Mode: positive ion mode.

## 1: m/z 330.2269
mz 330.228 intens 176 (precursor); mz 315.085 intens 215; mz 310.087 intens 50; mz 295.153 intens 52; mz 287.126 intens 55; mz 277.143 intens 48; mz 269.080 intens 51; mz 268.162 intens 82; mz 267.159 intens 1000 (C15H23O4+ (loss of C2H9NO)); mz 255.101 intens 50; mz 249.148 intens 191 (C15H21O3+ (loss of C2H11NO2)); mz 231.138 intens 53 (C15H19O2+ (loss of C2H13NO3)); mz 227.106 intens 52; mz 209.117 intens 512; mz 193.044 intens 47; mz 191.106 intens 51; mz 189.127 intens 50; mz 189.091 intens 60; mz 167.143 intens 80 (C11H19O+ (loss of C6H13NO4)); mz 167.107 intens 119 (C10H15O2+ (loss of C7H17NO3)); mz 167.070 intens 107 (C9H11O3+ (loss of C8H21NO2)); mz 157.133 intens 60; mz 151.075 intens 168 (C9H11O2+ (loss of C8H21NO3)); mz 149.096 intens 49 (C10H13O+ (loss of C7H19NO4)); mz 146.117 intens 45; mz 137.060 intens 121 (C8H9O2+ (loss of C9H23NO3)); mz 125.060 intens 69 (C7H9O2+); mz 123.080 intens 73 (C8H11O+); mz 121.101 intens 66 (C9H13+); mz 109.065 intens 73 (C7H9O+); mz 107.085 intens 50 (C8H11+); mz 99.044 intens 88 (C5H7O2+); mz 95.085 intens 53 (C7H11+); mz 95.049 intens 50 (C6H7O+); mz 93.070 intens 49 (C7H9+); mz 86.096 intens 78
What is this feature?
C17H32NO5+; most likely C17H28O5 as [M+NH4]+. No structure assigned. RT 2.3 min.
Possible structures for C17H28O5 [M+NH4]+ (probability): Arteether, CCOC1OC2OC3(C)CCC4C(C)CCC(C1C)C24OO3, p=0.22; none of these, p=0.78

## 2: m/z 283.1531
mz 283.151 intens 140 (precursor); mz 265.143 intens 43 (C15H21O4+ (loss of H2O)); mz 207.102 intens 71 (C12H15O3+ (loss of C3H8O2)); mz 183.102 intens 119 (C10H15O3+ (loss of C5H8O2)); mz 165.091 intens 131 (C10H13O2+ (loss of C5H10O3)); mz 139.075 intens 48 (C8H11O2+ (loss of C7H12O3)); mz 137.096 intens 71 (C9H13O+ (loss of C6H10O4)); mz 133.086 intens 145 (C6H13O3+ (loss of C9H10O2)); mz 125.060 intens 110 (C7H9O2+ (loss of C8H14O3)); mz 123.080 intens 70 (C8H11O+ (loss of C7H12O4)); mz 109.065 intens 43 (C7H9O+ (loss of C8H14O4)); mz 107.049 intens 48 (C7H7O+ (loss of C8H16O4)); mz 101.060 intens 55 (C5H9O2+ (loss of C10H14O3)); mz 99.044 intens 1000 (C5H7O2+ (loss of C10H16O3)); mz 97.065 intens 62 (C6H9O+ (loss of C9H14O4)); mz 95.085 intens 64 (C7H11+ (loss of C8H12O5)); mz 95.049 intens 40 (C6H7O+ (loss of C9H16O4)); mz 93.070 intens 59 (C7H9+ (loss of C8H14O5)); mz 89.060 intens 334 (C4H9O2+ (loss of C11H14O3)); mz 71.049 intens 297 (C4H7O+)
Which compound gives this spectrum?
Ion formula probably C15H23O5+. This scan alone may not settle the call. RT 2.3 min.

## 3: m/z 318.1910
mz 283.154 intens 260 (C15H23O5+ (loss of H2O + NH3)); mz 187.112 intens 107 (C13H15O+ (loss of C2H13NO5)); mz 183.102 intens 160 (C10H15O3+ (loss of C5H13NO3)); mz 165.091 intens 128 (C10H13O2+ (loss of C5H15NO4)); mz 147.080 intens 93 (C10H11O+ (loss of C5H17NO5)); mz 137.096 intens 45 (C9H13O+ (loss of C6H15NO5)); mz 133.065 intens 170 (C9H9O+ (loss of C6H19NO5)); mz 125.060 intens 68 (C7H9O2+ (loss of C8H19NO4)); mz 123.080 intens 46 (C8H11O+ (loss of C7H17NO5)); mz 108.052 intens 135; mz 107.049 intens 1000 (C7H7O+); mz 101.060 intens 58 (C5H9O2+); mz 99.044 intens 715 (C5H7O2+); mz 83.049 intens 41 (C5H7O+); mz 71.049 intens 137 (C4H7O+)
Identity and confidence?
C15H28NO6+; most likely C15H24O6 as [M+NH4]+. No structure assigned. RT 2.3 min.

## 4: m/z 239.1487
mz 239.149 intens 54 (precursor); mz 221.117 intens 61; mz 203.106 intens 42; mz 195.123 intens 80 (C8H19O5+ (loss of C2H4O)); mz 179.107 intens 45; mz 153.091 intens 49 (C9H13O2+ (loss of CH10O4)); mz 139.112 intens 40 (C9H15O+ (loss of CH8O5)); mz 133.086 intens 399 (C6H13O3+ from *CCOCCOCCO); mz 125.060 intens 46 (C7H9O2+ (loss of C3H14O4)); mz 123.081 intens 63 (C8H11O+ (loss of C2H12O5)); mz 119.085 intens 43 (C9H11+ (loss of CH12O6)); mz 109.065 intens 48 (C7H9O+ (loss of C3H14O5)); mz 107.086 intens 56 (C8H11+ (loss of C2H12O6)); mz 99.044 intens 70 (C5H7O2+ (loss of C5H16O4)); mz 95.049 intens 58 (C6H7O+ (loss of C4H16O5)); mz 93.070 intens 42 (C7H9+ (loss of C3H14O6)); mz 89.060 intens 1000 (C4H9O2+ from *CCOCCO); mz 73.029 intens 111 (C3H5O2+ (loss of C7H18O4))
Identity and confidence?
Likely pentaethylene glycol, OCCOCCOCCOCCOCCO (C10H22O6, [M+H]+). RT 2.4 min.
Possible structures for C10H22O6 [M+H]+ (probability): pentaethylene glycol, OCCOCCOCCOCCOCCO, p=0.84; none of these, p=0.16

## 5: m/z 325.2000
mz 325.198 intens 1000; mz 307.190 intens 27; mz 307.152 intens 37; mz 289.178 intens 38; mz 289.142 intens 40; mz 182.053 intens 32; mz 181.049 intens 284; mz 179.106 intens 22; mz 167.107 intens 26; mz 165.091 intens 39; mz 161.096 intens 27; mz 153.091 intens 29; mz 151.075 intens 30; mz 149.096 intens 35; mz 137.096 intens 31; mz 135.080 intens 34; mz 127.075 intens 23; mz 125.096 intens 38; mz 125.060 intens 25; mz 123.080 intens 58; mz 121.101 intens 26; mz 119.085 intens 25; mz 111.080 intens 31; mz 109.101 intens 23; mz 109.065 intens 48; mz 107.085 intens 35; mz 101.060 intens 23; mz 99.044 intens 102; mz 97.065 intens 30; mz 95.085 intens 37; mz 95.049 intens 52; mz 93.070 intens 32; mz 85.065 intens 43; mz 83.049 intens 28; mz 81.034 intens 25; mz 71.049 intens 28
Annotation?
Tentative formulas, best first: C18H29O5+, score 0.85. Under C18H29O5+: main product ions: 307.190 C18H27O4+, 289.178 C18H25O3+, 181.049 C9H9O4+, 179.106 C11H15O2+, 167.107 C10H15O2+, 165.091 C10H13O2+, 161.096 C11H13O+, 153.091 C9H13O2+, 151.075 C9H11O2+, 149.096 C10H13O+, 137.096 C9H13O+, 135.080 C9H11O+, 127.075 C7H11O2+, 125.096 C8H13O+, 125.060 C7H9O2+, 123.080 C8H11O+, 121.101 C9H13+, 119.085 C9H11+, 111.080 C7H11O+, 109.101 C8H13+, 109.065 C7H9O+, 107.085 C8H11+, 101.060 C5H9O2+, 99.044 C5H7O2+, 97.065 C6H9O+, 95.085 C7H11+, 95.049 C6H7O+, 93.070 C7H9+, 85.065 C5H9O+, 83.049 C5H7O+, 81.034 C5H5O+, 71.049 C4H7O+. Neutral losses: 2 H2O to 289.178. RT 2.4 min.

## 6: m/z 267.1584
mz 267.157 intens 534 (precursor); mz 249.196 intens 1000; mz 249.149 intens 394 (C15H21O3+ (loss of H2O)); mz 249.112 intens 143; mz 239.148 intens 138; mz 235.094 intens 268; mz 231.138 intens 375 (C15H19O2+ (loss of 2 H2O)); mz 209.118 intens 233 (C12H17O3+ (loss of C3H6O)); mz 191.106 intens 406 (C12H15O2+ (loss of C3H8O2)); mz 189.127 intens 216 (C13H17O+ (loss of C2H6O3)); mz 173.096 intens 225 (C12H13O+ (loss of C3H10O3)); mz 171.117 intens 280 (C13H15+ (loss of C2H8O4)); mz 167.107 intens 138 (C10H15O2+ (loss of C5H8O2)); mz 161.096 intens 156 (C11H13O+ (loss of C4H10O3)); mz 151.075 intens 146 (C9H11O2+ (loss of C6H12O2)); mz 149.096 intens 165 (C10H13O+ (loss of C5H10O3)); mz 147.117 intens 142 (C11H15+ (loss of C4H8O4)); mz 145.101 intens 253 (C11H13+ (loss of C4H10O4)); mz 135.080 intens 164 (C9H11O+ (loss of C6H12O3)); mz 133.086 intens 401; mz 131.085 intens 202 (C10H11+ (loss of C5H12O4)); mz 123.080 intens 182 (C8H11O+ (loss of C7H12O3)); mz 121.101 intens 207 (C9H13+ (loss of C6H10O4)); mz 121.065 intens 140 (C8H9O+ (loss of C7H14O3)); mz 119.085 intens 194 (C9H11+ (loss of C6H12O4)); mz 109.065 intens 264 (C7H9O+ (loss of C8H14O3)); mz 107.085 intens 203 (C8H11+ (loss of C7H12O4)); mz 105.033 intens 281 (C7H5O+ (loss of C8H18O3)); mz 99.044 intens 410 (C5H7O2+ (loss of C10H16O2)); mz 95.086 intens 184 (C7H11+ (loss of C8H12O4)); mz 95.049 intens 135 (C6H7O+ (loss of C9H16O3)); mz 93.070 intens 152 (C7H9+ (loss of C8H14O4)); mz 89.060 intens 953; mz 81.070 intens 186 (C6H9+ (loss of C9H14O4)); mz 73.029 intens 902 (C3H5O2+ (loss of C12H18O2)); mz 71.049 intens 154 (C4H7O+ (loss of C11H16O3))
Annotation?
C15H23O4+; most likely C15H22O4 as [M+H]+. No structure assigned. RT 2.5 min.

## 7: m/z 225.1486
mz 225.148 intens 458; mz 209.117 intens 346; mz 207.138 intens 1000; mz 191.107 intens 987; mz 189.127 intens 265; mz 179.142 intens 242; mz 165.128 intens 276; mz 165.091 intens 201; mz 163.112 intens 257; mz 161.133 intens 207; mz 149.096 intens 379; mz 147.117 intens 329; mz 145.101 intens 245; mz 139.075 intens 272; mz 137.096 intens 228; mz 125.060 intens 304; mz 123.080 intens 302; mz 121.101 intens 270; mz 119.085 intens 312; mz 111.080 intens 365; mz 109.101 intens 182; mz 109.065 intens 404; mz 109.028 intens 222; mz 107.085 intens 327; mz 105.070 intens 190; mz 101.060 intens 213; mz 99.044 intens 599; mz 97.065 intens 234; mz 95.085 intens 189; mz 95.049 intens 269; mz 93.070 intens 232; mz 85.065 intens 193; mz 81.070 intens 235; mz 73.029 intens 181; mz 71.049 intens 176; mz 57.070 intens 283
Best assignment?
Neutral losses: H2O to 207.138, 2 H2O to 189.127, CH2O2 to 179.142, C2H4O2 to 165.128. Low-mass fragments fit 165.128 C11H17O+, 163.112 C11H15O+, 161.133 C12H17+, 149.096 C10H13O+, 147.117 C11H15+, 137.096 C9H13O+, 125.060 C7H9O2+, 121.101 C9H13+, 119.085 C9H11+, 111.080 C7H11O+, 109.101 C8H13+, 109.065 C7H9O+, 109.028 C6H5O2+, 107.085 C8H11+, 105.070 C8H9+, 101.060 C5H9O2+, 99.044 C5H7O2+, 97.065 C6H9O+, 95.085 C7H11+, 95.049 C6H7O+, 93.070 C7H9+, 85.065 C5H9O+, 81.070 C6H9+, 73.029 C3H5O2+, 71.049 C4H7O+, 57.070 C4H9+. RT 2.5 min.

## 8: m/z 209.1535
mz 209.153 intens 75 (precursor); mz 192.111 intens 76; mz 191.142 intens 88 (C13H19O+ (loss of H2O)); mz 191.107 intens 1000; mz 177.055 intens 62; mz 173.132 intens 142 (C13H17+ (loss of 2 H2O)); mz 173.096 intens 74; mz 163.112 intens 673 (C11H15O+ (loss of C2H6O)); mz 153.091 intens 384 (C9H13O2+ (loss of C4H8)); mz 151.112 intens 167 (C10H15O+ (loss of C3H6O)); mz 149.132 intens 70 (C11H17+ (loss of C2H4O2)); mz 149.096 intens 65 (C10H13O+ (loss of C3H8O)); mz 149.060 intens 140; mz 147.117 intens 188 (C11H15+ (loss of C2H6O2)); mz 145.101 intens 757 (C11H13+ (loss of C2H8O2)); mz 135.117 intens 115 (C10H15+ (loss of C3H6O2)); mz 135.080 intens 93 (C9H11O+ (loss of C4H10O)); mz 133.101 intens 324 (C10H13+ (loss of C3H8O2)); mz 131.085 intens 79 (C10H11+ (loss of C3H10O2)); mz 127.075 intens 164 (C7H11O2+ (loss of C6H10)); mz 123.080 intens 80 (C8H11O+ (loss of C5H10O)); mz 121.101 intens 105 (C9H13+ (loss of C4H8O2)); mz 121.065 intens 96 (C8H9O+ (loss of C5H12O)); mz 119.085 intens 171 (C9H11+ (loss of C4H10O2)); mz 111.080 intens 123 (C7H11O+ (loss of C6H10O)); mz 109.101 intens 416 (C8H13+ (loss of C5H8O2)); mz 109.065 intens 784 (C7H9O+ (loss of C6H12O)); mz 107.085 intens 163 (C8H11+ (loss of C5H10O2)); mz 105.070 intens 229 (C8H9+ (loss of C5H12O2)); mz 99.080 intens 406 (C6H11O+ (loss of C7H10O)); mz 99.044 intens 569 (C5H7O2+ (loss of C8H14)); mz 95.049 intens 77 (C6H7O+ (loss of C7H14O)); mz 93.070 intens 303 (C7H9+ (loss of C6H12O2)); mz 83.049 intens 198 (C5H7O+ (loss of C8H14O)); mz 81.070 intens 154 (C6H9+ (loss of C7H12O2)); mz 71.049 intens 204 (C4H7O+ (loss of C9H14O))
Which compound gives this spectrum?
C13H21O2+; most likely C13H20O2 as [M+H]+. No structure assigned. RT 2.6 min.

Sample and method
Source given for the study: environmental samples
Mass spectrometer: Q Exactive
Preparation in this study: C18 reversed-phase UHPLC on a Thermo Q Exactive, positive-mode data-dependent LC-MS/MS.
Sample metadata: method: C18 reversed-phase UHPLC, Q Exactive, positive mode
Data set: EMP 500 Metabolomics
